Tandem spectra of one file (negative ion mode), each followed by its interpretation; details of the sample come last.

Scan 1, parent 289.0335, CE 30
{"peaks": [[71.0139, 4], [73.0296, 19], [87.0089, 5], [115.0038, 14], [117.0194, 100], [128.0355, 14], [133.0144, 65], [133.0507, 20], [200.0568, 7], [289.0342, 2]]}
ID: Ion C8H14ClO9-, likely [M+Cl]- of C8H14O9; structure open. Another ion of the same compound would help confirm this. (p = 0.87). Retention 0.9 min.
Peaks: 71.0139: C3H3O2-; 73.0296: C3H5O2-; 87.0089: C3H3O3-; 115.0038: C4H3O4-; 117.0194: C4H5O4-; 133.0144: C4H5O5-; 133.0507: C5H9O4-; 289.0342: C8H14ClO9- (precursor)

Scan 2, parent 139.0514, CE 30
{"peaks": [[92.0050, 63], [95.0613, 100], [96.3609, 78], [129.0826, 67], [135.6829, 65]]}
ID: Composition C6H7N2O2-; not identified further. Much of the strong signal is not assigned to this ion. Retention 1.0 min.

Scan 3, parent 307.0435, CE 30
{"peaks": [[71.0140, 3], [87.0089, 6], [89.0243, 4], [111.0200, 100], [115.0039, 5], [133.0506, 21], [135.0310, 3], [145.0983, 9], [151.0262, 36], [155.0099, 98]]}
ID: Candidate ion formulas, none certain: C10H15N2O5S2- (score 0.50, explains 92%). Retention 1.3 min.

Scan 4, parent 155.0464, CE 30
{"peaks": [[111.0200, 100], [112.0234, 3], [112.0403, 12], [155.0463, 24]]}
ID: Ion C6H7N2O3-, likely [M-H]- of C6H8N2O3; structure open. (p = 0.88). Retention 1.3 min.
Peaks: 111.0200: C4H3N2O2- (C2H4O lost); 112.0403: C5H6NO2- (HNCO lost); 155.0463: C6H7N2O3- (precursor)

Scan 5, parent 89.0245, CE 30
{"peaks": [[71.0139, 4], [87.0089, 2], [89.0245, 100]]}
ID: Composition C3H5O3-; not identified further. May be an in-source fragment. (p = 0.92). Retention 1.3 min.
Peaks: 71.0139: C3H3O2- (H2O lost); 89.0245: C3H5O3- (precursor)

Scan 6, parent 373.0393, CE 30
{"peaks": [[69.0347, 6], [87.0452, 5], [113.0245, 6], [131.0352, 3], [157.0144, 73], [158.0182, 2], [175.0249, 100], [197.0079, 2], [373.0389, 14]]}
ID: Candidate ion formulas, none certain: C18H13O7S- (score 0.43, explains 81%). Retention 1.4 min.

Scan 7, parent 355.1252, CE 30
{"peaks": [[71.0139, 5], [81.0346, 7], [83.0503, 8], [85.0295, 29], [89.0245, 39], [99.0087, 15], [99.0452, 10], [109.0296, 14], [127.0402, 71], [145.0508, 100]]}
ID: Tentative composition C13H23O11-. (p = 0.58). Retention 1.4 min.
Peaks: 71.0139: C3H3O2-; 81.0346: C5H5O-; 83.0503: C5H7O-; 85.0295: C4H5O2-; 89.0245: C3H5O3-; 99.0087: C4H3O3-; 99.0452: C5H7O2-; 109.0296: C6H5O2-; 127.0402: C6H7O3-; 145.0508: C6H9O4-

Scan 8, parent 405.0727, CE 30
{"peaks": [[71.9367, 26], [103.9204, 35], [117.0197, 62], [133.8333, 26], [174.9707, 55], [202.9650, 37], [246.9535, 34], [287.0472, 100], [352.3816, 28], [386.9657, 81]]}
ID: Likely inorganic or metal-containing ion. (p = 0.65). Retention 1.5 min.

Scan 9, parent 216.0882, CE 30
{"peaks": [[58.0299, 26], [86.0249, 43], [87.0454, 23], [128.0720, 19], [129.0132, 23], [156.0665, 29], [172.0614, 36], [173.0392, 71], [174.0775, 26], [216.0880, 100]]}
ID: Composition C9H14NO5-; not identified further. (p = 1.00) The spectrum may be mixed. Retention 1.6 min.
Peaks: 58.0299: C2H4NO-; 86.0249: C3H4NO2-; 87.0454: C4H7O2-; 128.0720: C6H10NO2- (C3H4O3 lost); 156.0665: C7H10NO3- (C2H4O2 lost); 172.0614: C7H10NO4- (C2H4O lost); 174.0775: C7H12NO4- (C2H2O lost); 216.0880: C9H14NO5- (precursor)

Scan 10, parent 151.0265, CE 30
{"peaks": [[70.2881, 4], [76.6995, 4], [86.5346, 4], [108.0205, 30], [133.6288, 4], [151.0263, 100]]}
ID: Ion C5H3N4O2-, likely [M-H]- of C5H4N4O2; structure open. A better scan would help confirm this. (p = 0.92). Retention 1.6 min.
Chance of each structure for C5H4N4O2 [M-H]-: Oxypurinol, O=c1nc2[nH][nH]cc-2c(=O)[nH]1 (0.43); none of these (0.57)
Peaks: 108.0205: C4H2N3O- (HNCO lost); 151.0263: C5H3N4O2- (precursor)

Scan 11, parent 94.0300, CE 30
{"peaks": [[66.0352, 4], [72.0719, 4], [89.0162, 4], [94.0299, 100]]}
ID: Ion C5H4NO-, likely [M-H]- of C5H5NO; structure open. Retention 1.7 min.

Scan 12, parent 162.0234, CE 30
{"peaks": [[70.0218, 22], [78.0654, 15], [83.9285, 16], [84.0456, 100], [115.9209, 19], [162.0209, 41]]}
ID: Ion C5H8NO3S-, likely [M-H]- of C5H9NO3S; structure open. Class: Carboxylic acids and derivatives. (p = 0.83). Retention 2.0 min.
Chance of each structure for C5H9NO3S [M-H]-: Tiopronin, CC(S)C(=O)NCC(=O)O (0.30); N-acetyl-l-cysteine, CC(=O)NC(CS)C(=O)O (0.09); none of these (0.61)
Peaks: 84.0456: C4H6NO- (CH2O2S lost)

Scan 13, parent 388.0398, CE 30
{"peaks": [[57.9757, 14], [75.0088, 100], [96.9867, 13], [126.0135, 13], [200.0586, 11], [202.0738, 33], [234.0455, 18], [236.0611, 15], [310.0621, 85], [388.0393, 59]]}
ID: Unknown. Retention 2.2 min.

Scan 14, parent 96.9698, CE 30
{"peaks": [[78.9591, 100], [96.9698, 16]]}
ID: Tentative composition CH2ClO3-. (p = 0.87). Retention 3.5 min.
Chance of each structure for CH3ClO3 [M-H]-: chloromethanetriol, OC(O)(O)Cl (0.14); none of these (0.86)
Peaks: 78.9591: CClO2- (H2O lost); 96.9698: CH2ClO3- (precursor)

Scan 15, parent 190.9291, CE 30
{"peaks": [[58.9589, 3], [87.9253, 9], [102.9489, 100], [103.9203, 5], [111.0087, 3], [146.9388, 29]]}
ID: Likely inorganic or metal-containing ion. (p = 0.80). Retention 3.8 min.

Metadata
MS platform: Thermo Scientific Q Exactive Plus
Repository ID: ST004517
